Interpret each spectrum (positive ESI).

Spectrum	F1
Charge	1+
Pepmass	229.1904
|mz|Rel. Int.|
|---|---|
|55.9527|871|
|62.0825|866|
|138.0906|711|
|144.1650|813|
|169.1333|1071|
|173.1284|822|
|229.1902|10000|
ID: The ion is C12H25N2O2+. A better scan would help confirm this. It comes off at 3.1 min. CE 35.

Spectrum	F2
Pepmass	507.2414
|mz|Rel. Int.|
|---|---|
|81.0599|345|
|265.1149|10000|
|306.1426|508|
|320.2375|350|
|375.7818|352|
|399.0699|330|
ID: Ion formula probably C22H36N4NaO8+. A better scan would help confirm this. (p = 0.71). It comes off at 3.1 min. CE 35.
Annotated peaks: 306.1426 C15H20N3O4+; 265.1149 C11H18N2NaO4+

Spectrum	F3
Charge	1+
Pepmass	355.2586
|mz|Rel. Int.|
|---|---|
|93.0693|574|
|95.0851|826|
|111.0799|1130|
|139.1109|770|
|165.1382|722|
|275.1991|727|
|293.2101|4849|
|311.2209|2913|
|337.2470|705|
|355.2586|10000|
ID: Mass differences fit H2O to 337.2470. Formula candidates: C19H35N2O4+ (score 0.89, explains 89%). Top candidate: [M+H]+ of C19H34N2O4. Under C19H35N2O4+: assigned ions: 337.2470 C19H33N2O3+, 311.2209 C18H31O4+, 293.2101 C18H29O3+, 275.1991 C18H27O2+, 165.1382 C10H17N2+, 139.1109 C9H15O+, 111.0799 C7H11O+, 95.0851 C7H11+, 93.0693 C7H9+. It comes off at 3.0 min. CE 35.

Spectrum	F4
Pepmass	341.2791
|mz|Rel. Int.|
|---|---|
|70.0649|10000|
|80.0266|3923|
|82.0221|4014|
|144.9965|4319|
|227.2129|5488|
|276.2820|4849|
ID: Ion formula probably C19H37N2O3+. It comes off at 3.0 min. CE 35.

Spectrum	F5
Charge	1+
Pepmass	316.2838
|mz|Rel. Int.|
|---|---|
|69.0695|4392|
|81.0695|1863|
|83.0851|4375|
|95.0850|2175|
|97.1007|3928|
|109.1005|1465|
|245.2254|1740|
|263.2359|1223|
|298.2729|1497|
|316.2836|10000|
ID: The ion is C18H38NO3+. A better scan would help confirm this. (p = 0.95). It comes off at 3.2 min. CE 35.
Annotated peaks: 316.2836 precursor; 298.2729 C18H36NO2+ (H2O lost); 263.2359 C18H31O+ (2 H2O + NH3 lost); 245.2254 C18H29+ (H9NO3 lost); 109.1005 C8H13+; 97.1007 C7H13+; 95.0850 C7H11+; 83.0851 C6H11+; 81.0695 C6H9+; 69.0695 C5H9+

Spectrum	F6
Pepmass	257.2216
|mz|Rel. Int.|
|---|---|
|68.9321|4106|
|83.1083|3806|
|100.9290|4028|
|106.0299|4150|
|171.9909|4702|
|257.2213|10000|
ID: Ion formula probably C14H29N2O2+. A better scan would help confirm this. Much of the strong signal is not assigned to this ion. It comes off at 2.9 min. CE 35.

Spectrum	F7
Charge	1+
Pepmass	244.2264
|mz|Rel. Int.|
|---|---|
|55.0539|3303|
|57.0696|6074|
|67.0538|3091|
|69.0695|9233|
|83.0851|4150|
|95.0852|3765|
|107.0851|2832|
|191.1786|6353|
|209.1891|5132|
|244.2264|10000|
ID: Ion C14H30NO2+, likely [M+H]+ of C14H29NO2; structure open. (p = 0.80). It comes off at 3.0 min. CE 35.
Annotated peaks: 244.2264 precursor; 209.1891 C14H25O+ (H2O + NH3 lost); 191.1786 C14H23+ (2 H2O + NH3 lost); 107.0851 C8H11+ (C6H19NO2 lost); 95.0852 C7H11+ (C7H19NO2 lost); 83.0851 C6H11+ (C8H19NO2 lost); 69.0695 C5H9+ (C9H21NO2 lost); 67.0538 C5H7+ (C9H23NO2 lost); 57.0696 C4H9+ (C10H21NO2 lost); 55.0539 C4H7+ (C10H23NO2 lost)

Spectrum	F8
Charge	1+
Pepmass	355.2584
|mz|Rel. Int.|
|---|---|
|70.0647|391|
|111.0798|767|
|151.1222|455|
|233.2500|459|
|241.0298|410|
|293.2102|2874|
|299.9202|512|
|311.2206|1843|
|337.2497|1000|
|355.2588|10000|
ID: Ion formula probably C19H35N2O4+. (p = 0.67). It comes off at 3.0 min. CE 35.
Annotated peaks: 355.2588 precursor; 311.2206 C18H31O4+ (CH4N2 lost); 293.2102 C18H29O3+ (CH6N2O lost); 151.1222 C9H15N2+; 111.0798 C7H11O+; 70.0647 C4H8N+

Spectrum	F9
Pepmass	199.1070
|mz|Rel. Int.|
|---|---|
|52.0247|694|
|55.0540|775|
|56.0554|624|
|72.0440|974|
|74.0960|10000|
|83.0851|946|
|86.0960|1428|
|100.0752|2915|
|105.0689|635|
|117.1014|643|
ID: Ion C9H15N2O3+, likely [M+H]+ of C9H14N2O3; structure open. (p = 0.73) The spectrum may be mixed. It comes off at 2.8 min. CE 35.
Annotated peaks: 117.1014 C5H13N2O+ (C4H2O2 lost); 105.0689 C8H9+ (CH6N2O3 lost); 100.0752 C5H10NO+ (C4H5NO2 lost); 86.0960 C5H12N+ (C4H3NO3 lost); 83.0851 C6H11+ (C3H4N2O3 lost); 74.0960 C4H12N+ (C5H3NO3 lost); 72.0440 C3H6NO+ (C6H9NO2 lost); 55.0540 C4H7+ (C5H8N2O3 lost)

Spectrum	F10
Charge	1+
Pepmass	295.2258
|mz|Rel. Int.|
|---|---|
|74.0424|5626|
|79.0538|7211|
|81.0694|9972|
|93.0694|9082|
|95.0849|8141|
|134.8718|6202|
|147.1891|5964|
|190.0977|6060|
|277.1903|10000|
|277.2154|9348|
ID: The ion is C18H31O3+. It comes off at 3.2 min. CE 35.

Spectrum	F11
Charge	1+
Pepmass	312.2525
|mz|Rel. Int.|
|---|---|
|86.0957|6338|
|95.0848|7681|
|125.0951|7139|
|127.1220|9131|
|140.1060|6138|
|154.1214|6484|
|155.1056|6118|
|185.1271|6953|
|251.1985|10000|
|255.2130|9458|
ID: Ion formula probably C18H34NO3+. (p = 0.63). It comes off at 2.9 min. CE 35.
Annotated peaks: 251.1985 C16H27O2+ (C2H7NO lost); 155.1056 C9H15O2+ (C9H19NO lost); 154.1214 C9H16NO+ (C9H18O2 lost); 140.1060 C8H14NO+ (C10H20O2 lost); 125.0951 C8H13O+ (C10H21NO2 lost); 95.0848 C7H11+; 86.0957 C5H12N+

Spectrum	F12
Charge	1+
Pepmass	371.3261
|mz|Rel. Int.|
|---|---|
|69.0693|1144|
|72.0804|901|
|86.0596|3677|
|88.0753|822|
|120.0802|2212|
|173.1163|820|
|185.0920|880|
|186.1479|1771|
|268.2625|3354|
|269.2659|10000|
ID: The ion is C21H43N2O3+. A better scan would help confirm this. (p = 0.98). It comes off at 3.1 min. CE 35.
Annotated peaks: 268.2625 C17H34NO+ (C4H9NO2 lost); 186.1479 C10H20NO2+ (C11H23NO lost); 173.1163 C9H17O3+ (C12H26N2 lost); 120.0802 C8H10N+; 88.0753 C4H10NO+; 86.0596 C4H8NO+; 72.0804 C4H10N+; 69.0693 C5H9+

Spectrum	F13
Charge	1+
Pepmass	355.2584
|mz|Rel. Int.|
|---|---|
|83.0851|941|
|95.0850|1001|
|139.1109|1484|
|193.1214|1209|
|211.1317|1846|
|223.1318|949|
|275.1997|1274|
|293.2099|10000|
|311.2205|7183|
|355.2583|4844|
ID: Unassigned. It comes off at 3.1 min. CE 35.

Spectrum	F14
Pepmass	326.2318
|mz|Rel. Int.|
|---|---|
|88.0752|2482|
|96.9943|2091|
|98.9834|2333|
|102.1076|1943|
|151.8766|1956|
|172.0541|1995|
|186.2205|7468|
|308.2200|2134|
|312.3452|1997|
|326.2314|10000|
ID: Ion formula probably C18H32NO4+. The spectrum may be mixed. It comes off at 3.3 min. CE 35.

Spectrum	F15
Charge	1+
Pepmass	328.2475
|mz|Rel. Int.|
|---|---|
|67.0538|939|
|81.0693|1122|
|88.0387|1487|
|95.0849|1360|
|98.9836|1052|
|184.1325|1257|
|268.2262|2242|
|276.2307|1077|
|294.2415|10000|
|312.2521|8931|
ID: Ion formula probably C18H34NO4+. It comes off at 3.3 min. CE 35.

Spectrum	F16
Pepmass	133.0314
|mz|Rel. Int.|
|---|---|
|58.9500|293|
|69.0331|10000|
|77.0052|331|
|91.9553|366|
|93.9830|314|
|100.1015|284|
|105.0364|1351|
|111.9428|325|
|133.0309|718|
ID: Ion formula probably C5H9O2S+. (p = 0.81). It comes off at 3.1 min. CE 35.
Chance of each structure for C5H8O2S [M+H]+: methylsulfanyl 2-methylprop-2-enoate, C=C(C)C(=O)OSC 21%; not listed 79%
Annotated peaks: 133.0309 precursor; 105.0364 C4H9OS+ (CO lost); 69.0331 C4H5O+ (CH4OS lost)

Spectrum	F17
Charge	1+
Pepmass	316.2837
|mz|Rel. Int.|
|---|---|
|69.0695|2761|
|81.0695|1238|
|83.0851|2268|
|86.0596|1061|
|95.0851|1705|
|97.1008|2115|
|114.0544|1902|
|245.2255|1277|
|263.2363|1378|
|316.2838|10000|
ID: The ion is C18H38NO3+. A better scan would help confirm this. (p = 0.93). It comes off at 3.3 min. CE 35.
Annotated peaks: 316.2838 precursor; 263.2363 C18H31O+ (2 H2O + NH3 lost); 245.2255 C18H29+ (H9NO3 lost); 97.1008 C7H13+; 95.0851 C7H11+; 83.0851 C6H11+; 81.0695 C6H9+; 69.0695 C5H9+

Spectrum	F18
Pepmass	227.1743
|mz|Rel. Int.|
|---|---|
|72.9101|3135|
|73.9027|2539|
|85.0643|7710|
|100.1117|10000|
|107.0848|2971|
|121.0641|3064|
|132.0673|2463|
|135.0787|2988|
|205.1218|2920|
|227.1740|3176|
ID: Ion formula probably C12H23N2O2+. (p = 0.51) The spectrum may be mixed. It comes off at 2.9 min. CE 35.
Annotated peaks: 227.1740 precursor; 121.0641 C8H9O+ (C4H14N2O lost); 107.0848 C8H11+ (C4H12N2O2 lost); 100.1117 C6H14N+ (C6H9NO2 lost); 85.0643 C5H9O+ (C7H14N2O lost)

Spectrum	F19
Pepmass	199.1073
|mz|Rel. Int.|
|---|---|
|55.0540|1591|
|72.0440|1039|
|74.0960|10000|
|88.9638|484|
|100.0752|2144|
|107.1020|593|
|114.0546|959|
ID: Ion C9H15N2O3+, likely [M+H]+ of C9H14N2O3; structure open. (p = 0.75). It comes off at 3.0 min. CE 35.
Annotated peaks: 114.0546 C5H8NO2+ (C4H7NO lost); 100.0752 C5H10NO+ (C4H5NO2 lost); 74.0960 C4H12N+ (C5H3NO3 lost); 72.0440 C3H6NO+ (C6H9NO2 lost); 55.0540 C4H7+ (C5H8N2O3 lost)

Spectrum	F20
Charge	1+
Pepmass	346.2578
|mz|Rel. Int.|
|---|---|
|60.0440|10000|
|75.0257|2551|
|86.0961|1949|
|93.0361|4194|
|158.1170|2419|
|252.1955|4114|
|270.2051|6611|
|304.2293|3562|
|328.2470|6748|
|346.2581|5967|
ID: Ion C18H36NO5+, likely [M+H]+ of C18H35NO5; structure open. (p = 0.71). It comes off at 3.2 min. CE 35.
Annotated peaks: 346.2581 precursor; 328.2470 C18H34NO4+ (H2O lost); 270.2051 C15H28NO3+ (C3H8O2 lost); 252.1955 C15H26NO2+ (C3H10O3 lost); 158.1170 C8H16NO2+ (C10H20O3 lost); 86.0961 C5H12N+; 60.0440 C2H6NO+

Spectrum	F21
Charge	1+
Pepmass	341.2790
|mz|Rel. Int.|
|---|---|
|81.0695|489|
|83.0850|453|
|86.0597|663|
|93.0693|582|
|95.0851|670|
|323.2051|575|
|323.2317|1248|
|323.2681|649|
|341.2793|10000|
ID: Ion formula probably C19H37N2O3+. (p = 0.74). It comes off at 2.9 min. CE 35.
Annotated peaks: 341.2793 precursor; 323.2681 C19H35N2O2+ (H2O lost); 95.0851 C7H11+; 93.0693 C7H9+; 86.0597 C4H8NO+; 83.0850 C6H11+; 81.0695 C6H9+

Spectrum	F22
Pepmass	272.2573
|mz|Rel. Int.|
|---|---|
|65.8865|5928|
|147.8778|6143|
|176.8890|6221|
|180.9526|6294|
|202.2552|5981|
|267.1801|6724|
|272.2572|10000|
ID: Ion formula probably C16H34NO2+. Much of the strong signal is not assigned to this ion. It comes off at 2.9 min. CE 35.

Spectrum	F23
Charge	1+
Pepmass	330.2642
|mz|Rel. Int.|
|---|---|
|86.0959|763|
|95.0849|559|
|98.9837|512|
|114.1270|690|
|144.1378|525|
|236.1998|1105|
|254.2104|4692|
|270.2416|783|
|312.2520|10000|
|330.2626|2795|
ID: Ion C18H36NO4+, likely [M+H]+ of C18H35NO4; structure open. (p = 0.74). It comes off at 2.9 min. CE 35.
Annotated peaks: 330.2626 precursor; 312.2520 C18H34NO3+ (H2O lost); 270.2416 C16H32NO2+ (C2H4O2 lost); 254.2104 C15H28NO2+ (C3H8O2 lost); 236.1998 C15H26NO+ (C3H10O3 lost); 144.1378 C8H18NO+ (C10H18O3 lost); 114.1270 C7H16N+; 95.0849 C7H11+; 86.0959 C5H12N+

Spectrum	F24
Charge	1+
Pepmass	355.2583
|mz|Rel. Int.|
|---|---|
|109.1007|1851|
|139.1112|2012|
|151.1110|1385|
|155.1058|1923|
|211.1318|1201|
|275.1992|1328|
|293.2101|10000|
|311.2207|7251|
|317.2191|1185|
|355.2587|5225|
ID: Unknown. It comes off at 3.2 min. CE 35.

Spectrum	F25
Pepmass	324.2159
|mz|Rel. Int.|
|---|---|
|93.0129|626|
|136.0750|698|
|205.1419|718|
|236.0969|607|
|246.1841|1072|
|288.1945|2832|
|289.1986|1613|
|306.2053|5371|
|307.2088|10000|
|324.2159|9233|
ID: Ion C18H30NO4+, likely [M+H]+ of C18H29NO4; structure open. It comes off at 3.2 min. CE 35.

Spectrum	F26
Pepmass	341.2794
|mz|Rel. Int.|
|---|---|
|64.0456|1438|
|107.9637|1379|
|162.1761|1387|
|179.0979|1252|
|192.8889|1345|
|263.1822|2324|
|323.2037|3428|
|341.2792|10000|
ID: The ion is C19H37N2O3+. A better scan would help confirm this. It comes off at 2.9 min. CE 35.

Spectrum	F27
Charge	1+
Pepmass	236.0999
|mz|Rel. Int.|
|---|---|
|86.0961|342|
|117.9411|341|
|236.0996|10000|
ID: Ion formula probably C9H15N3NaO3+. A better scan would help confirm this. (p = 0.70). It comes off at 3.2 min. CE 35.
Annotated peaks: 236.0996 precursor; 86.0961 C5H12N+ (C4H3N2NaO3 lost)

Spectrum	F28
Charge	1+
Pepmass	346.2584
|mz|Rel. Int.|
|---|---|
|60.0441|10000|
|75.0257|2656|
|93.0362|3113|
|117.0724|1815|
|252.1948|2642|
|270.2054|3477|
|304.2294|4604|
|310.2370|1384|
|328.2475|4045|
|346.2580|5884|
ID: Ion C18H36NO5+, likely [M+H]+ of C18H35NO5; structure open. (p = 0.72). It comes off at 3.3 min. CE 35.
Annotated peaks: 346.2580 precursor; 328.2475 C18H34NO4+ (H2O lost); 310.2370 C18H32NO3+ (2 H2O lost); 270.2054 C15H28NO3+ (C3H8O2 lost); 252.1948 C15H26NO2+ (C3H10O3 lost); 60.0441 C2H6NO+

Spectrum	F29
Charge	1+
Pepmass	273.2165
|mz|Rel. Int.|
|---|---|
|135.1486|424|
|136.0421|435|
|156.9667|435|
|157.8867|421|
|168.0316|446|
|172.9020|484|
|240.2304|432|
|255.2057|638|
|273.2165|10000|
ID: The ion is C14H29N2O3+. A better scan would help confirm this. It comes off at 3.1 min. CE 35.

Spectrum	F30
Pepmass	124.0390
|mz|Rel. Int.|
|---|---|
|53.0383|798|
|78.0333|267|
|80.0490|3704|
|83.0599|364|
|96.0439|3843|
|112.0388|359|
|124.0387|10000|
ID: Likely nicotinic acid, O=C(O)c1cccnc1 (C6H5NO2, [M+H]+). (p = 0.75). It comes off at 3.0 min. CE 35.
Chance of each structure for C6H5NO2 [M+H]+: nicotinic acid, O=C(O)c1cccnc1 75%; Isonicotinic acid, O=C(O)c1ccncc1 7%; 1,4-dihydrofuro[3,4-b]pyrrol-6-one, O=C1OCc2cc[nH]c21 3%; not listed 15%
Annotated peaks: 124.0387 precursor; 96.0439 C5H6NO+ (CO lost); 80.0490 C5H6N+ (CO2 lost); 78.0333 C5H4N+ (CH2O2 lost); 53.0383 C4H5+ (C2HNO2 lost)

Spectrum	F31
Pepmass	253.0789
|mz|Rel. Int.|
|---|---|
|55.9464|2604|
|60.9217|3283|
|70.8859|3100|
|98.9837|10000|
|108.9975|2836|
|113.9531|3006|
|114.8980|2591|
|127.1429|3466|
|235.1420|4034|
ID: The ion is C9H14N2NaO5+. This ion alone may not settle the call. It comes off at 3.0 min. CE 35.

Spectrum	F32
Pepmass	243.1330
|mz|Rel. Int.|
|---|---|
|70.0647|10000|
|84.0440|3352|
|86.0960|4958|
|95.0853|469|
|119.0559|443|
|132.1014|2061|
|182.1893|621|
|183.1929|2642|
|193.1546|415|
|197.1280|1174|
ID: Ion C11H19N2O4+, likely [M+H]+ of C11H18N2O4; structure open. A better scan would help confirm this. (p = 0.91) The spectrum may be mixed. It comes off at 3.1 min. CE 35.
Annotated peaks: 197.1280 C10H17N2O2+ (CH2O2 lost); 132.1014 C6H14NO2+ (C5H5NO2 lost); 95.0853 C7H11+ (C4H8N2O4 lost); 86.0960 C5H12N+ (C6H7NO4 lost); 84.0440 C4H6NO+ (C7H13NO3 lost); 70.0647 C4H8N+ (C7H11NO4 lost)

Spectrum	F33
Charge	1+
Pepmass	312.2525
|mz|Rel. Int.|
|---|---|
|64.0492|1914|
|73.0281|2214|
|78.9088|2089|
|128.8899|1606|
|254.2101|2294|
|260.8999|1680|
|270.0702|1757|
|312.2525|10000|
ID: Ion formula probably C18H34NO3+. It comes off at 3.2 min. CE 35.

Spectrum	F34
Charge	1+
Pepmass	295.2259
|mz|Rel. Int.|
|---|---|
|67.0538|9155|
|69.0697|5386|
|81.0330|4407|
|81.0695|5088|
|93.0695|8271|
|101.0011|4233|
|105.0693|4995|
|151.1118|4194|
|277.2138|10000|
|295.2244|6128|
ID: The ion is C18H31O3+. (p = 1.00). It comes off at 3.1 min. CE 35.
Annotated peaks: 295.2244 precursor; 151.1118 C10H15O+ (C8H16O2 lost); 105.0693 C8H9+ (C10H22O3 lost); 93.0695 C7H9+; 81.0695 C6H9+; 81.0330 C5H5O+; 69.0697 C5H9+; 67.0538 C5H7+

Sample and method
Sample origin: Homo sapiens
MS platform: Obitrap ID-X Tribrid
Study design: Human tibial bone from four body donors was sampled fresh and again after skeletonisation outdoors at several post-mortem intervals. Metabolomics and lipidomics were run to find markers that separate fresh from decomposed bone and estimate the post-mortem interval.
Sample metadata: clinical group: deceased body donor; material: tibial bone; decomposition stage: Skeletonised; method: HILIC, positive ESI, metabolomics; time: 872 days post-mortem
Dataset: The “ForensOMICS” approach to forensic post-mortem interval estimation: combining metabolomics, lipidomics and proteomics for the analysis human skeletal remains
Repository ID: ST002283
